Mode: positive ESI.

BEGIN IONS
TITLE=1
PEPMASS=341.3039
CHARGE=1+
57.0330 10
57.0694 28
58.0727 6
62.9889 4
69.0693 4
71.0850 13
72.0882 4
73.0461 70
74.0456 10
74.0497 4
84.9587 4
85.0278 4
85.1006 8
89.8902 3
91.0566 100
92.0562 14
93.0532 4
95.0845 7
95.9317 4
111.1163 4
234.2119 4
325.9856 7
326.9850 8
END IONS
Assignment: The ion is C21H41O3+. This scan alone may not settle the call. Much of the strong signal is not assigned to this ion. RT = 549 s

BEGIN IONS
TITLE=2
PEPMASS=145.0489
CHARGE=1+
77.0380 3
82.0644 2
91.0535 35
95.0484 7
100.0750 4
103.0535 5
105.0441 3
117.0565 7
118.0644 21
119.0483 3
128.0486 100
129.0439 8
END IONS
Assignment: Best ion formula, uncertain: C6H9O4+. This scan alone may not settle the call. Much of the strong signal is not assigned to this ion. RT = 549 s

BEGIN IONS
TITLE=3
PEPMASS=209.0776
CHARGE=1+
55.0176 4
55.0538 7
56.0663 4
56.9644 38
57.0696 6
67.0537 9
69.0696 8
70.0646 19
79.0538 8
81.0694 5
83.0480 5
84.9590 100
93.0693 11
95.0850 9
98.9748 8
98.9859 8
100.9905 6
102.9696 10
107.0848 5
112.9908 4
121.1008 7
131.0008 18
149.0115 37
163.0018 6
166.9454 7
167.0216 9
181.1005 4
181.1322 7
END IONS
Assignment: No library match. No formula scored well. Low-mass fragments fit 107.0848 C8H11+, 95.0850 C7H11+, 93.0693 C7H9+, 81.0694 C6H9+, 79.0538 C6H7+, 70.0646 C4H8N+, 69.0696 C5H9+, 67.0537 C5H7+, 57.0696 C4H9+, 55.0538 C4H7+. Commonly read as 70.0646 (proline immonium), though other structures fit. RT = 549 s

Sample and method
Sample origin: Homo sapiens
MS platform: Orbitrap Fusion Lumos
Extract: cold ethanol protein precipitation
Material: plasma (NIST SRM 1950)
Method: C18 HSS T3, positive mode
Title: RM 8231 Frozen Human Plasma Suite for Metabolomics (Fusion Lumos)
